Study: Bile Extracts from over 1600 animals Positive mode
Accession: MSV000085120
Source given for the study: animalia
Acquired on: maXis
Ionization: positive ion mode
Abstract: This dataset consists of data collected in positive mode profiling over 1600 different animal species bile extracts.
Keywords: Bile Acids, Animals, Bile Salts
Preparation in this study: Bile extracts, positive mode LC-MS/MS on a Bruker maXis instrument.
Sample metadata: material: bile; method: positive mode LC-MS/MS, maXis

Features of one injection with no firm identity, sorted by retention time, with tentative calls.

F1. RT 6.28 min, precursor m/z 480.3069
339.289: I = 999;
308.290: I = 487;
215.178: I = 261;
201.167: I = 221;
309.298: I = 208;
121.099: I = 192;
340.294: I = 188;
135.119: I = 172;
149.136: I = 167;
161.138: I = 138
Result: The ion is C23H47NO7P+.

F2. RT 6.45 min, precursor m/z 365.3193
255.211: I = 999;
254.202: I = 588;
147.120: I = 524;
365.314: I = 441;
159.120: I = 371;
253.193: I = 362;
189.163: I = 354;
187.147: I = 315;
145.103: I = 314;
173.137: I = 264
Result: Ion formula probably C27H41+. Confidence 0.82.
Assigned peaks: 255.211 C19H27+; 189.163 C14H21+; 187.147 C14H19+; 145.103 C11H13+
Candidates for C27H44O2 [M+H-2H2O]+, with the chance of each: 0.25 CC(C)CC=CC(C)C1C(O)CC2C3CC=C4CC(O)CCC4(C)C3CCC21C; 0.05 CC(C)=CCC(O)C(C)C1CCC2C3CC=C4CC(O)CCC4(C)C3CCC12C; 0.04 CC(C)CC=CC(C)C1CCC2=C3C(O)CC4CC(O)CCC4(C)C3CCC21C; 0.04 CC(C)CC=CC(C)(O)C1CCC2C3CC=C4CC(O)CCC4(C)C3CCC21C; 0.03 CC(C)=CCCC(C)C1(O)CCC2C3CC=C4CC(O)CCC4(C)C3CCC21C; 0.59 something else

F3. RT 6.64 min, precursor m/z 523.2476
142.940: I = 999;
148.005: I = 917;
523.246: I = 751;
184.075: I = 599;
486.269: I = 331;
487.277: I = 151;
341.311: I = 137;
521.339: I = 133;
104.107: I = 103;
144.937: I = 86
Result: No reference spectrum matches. No confident formula. Neutral losses: HCl to 487.277. By mass alone: 104.107 C5H14NO+.

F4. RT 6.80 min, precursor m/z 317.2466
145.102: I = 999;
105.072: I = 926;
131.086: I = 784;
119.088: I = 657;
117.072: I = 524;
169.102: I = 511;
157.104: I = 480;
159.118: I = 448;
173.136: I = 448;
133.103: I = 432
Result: Tentatively the lipid FA 20:4;O methyl ester (C21H34O3, [M+H-H2O]+). Confidence 0.51.
Assigned peaks: 169.102 C13H13+; 159.118 C12H15+; 145.102 C11H13+; 133.103 C10H13+; 131.086 C10H11+

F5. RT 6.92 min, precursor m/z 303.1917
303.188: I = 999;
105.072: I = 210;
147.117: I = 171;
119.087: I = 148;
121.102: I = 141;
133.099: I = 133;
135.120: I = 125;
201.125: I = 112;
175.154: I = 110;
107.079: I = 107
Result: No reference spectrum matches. No confident formula. By mass alone: 121.102 C9H13+, 119.087 C9H11+.

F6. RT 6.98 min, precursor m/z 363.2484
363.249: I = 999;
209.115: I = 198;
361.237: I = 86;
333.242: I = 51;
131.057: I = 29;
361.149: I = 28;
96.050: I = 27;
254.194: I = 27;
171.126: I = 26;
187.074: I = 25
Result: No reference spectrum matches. Candidate ion formulas, none certain: C17H35N2O6+, score 0.35. Neutral losses: CH2O to 333.242.

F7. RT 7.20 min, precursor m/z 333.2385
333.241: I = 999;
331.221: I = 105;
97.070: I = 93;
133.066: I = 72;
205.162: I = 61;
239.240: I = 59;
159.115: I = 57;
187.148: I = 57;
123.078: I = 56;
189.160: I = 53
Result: Ion formula probably C19H34NaO3+. Another ion of the same compound would help confirm this.

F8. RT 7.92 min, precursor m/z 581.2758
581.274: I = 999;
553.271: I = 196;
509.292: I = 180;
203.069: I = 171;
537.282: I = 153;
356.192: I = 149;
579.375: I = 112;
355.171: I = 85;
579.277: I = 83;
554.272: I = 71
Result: The ion is C34H37N4O5+. A better scan would help confirm this.

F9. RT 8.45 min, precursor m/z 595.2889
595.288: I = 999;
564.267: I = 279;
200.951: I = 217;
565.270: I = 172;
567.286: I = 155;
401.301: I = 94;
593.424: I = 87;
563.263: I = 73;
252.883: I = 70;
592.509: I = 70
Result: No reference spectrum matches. No confident formula. Neutral losses: CH4O to 563.263.

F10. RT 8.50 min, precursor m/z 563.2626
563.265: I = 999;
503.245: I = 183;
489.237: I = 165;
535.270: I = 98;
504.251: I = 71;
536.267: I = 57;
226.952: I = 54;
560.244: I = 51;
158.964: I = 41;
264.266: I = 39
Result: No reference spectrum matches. No confident formula. Neutral losses: CO to 535.270, C2H4O2 to 503.245.

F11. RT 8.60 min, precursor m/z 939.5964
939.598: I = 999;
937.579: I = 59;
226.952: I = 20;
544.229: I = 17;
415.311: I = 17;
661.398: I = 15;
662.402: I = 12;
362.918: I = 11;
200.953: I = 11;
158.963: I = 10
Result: Ion formula probably C49H89NaO13P+. A better scan would help confirm this.

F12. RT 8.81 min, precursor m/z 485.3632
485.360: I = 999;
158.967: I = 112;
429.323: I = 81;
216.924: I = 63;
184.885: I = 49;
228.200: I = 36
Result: Ion formula probably C29H50NaO4+. Another ion of the same compound would help confirm this.

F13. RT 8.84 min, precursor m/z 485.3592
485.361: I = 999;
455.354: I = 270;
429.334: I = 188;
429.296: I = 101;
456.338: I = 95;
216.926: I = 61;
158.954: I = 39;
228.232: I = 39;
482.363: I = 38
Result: Ion formula probably C29H50NaO4+. Another ion of the same compound would help confirm this. Confidence 0.65.
Assigned peaks: 485.361 C29H50NaO4+ (precursor); 455.354 C28H48NaO3+ loss of CH2O; 429.296 C25H42NaO4+ loss of C4H8

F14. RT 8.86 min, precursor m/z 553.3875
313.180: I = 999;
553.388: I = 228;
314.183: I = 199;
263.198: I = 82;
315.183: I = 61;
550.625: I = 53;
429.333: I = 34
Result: Ion formula probably C30H58NaO5S+. Confidence 0.71.
Assigned peaks: 553.388 C30H58NaO5S+ (precursor); 313.180 C15H30NaO3S+; 263.198 C15H28NaO2+
Candidates for C30H58O5S [M+Na]+, with the chance of each: 0.37 Didodecyl 3,3'-sulphinylbispropionate, CCCCCCCCCCCCOC(=O)CC[S+]([O-])CCC(=O)OCCCCCCCCCCCC; 0.63 something else

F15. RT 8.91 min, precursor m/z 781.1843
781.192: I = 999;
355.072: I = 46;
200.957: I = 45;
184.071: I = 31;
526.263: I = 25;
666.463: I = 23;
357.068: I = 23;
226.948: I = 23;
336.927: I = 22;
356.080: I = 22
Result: Likely siloxane background ion. A better scan would help confirm this. Confidence 0.93.
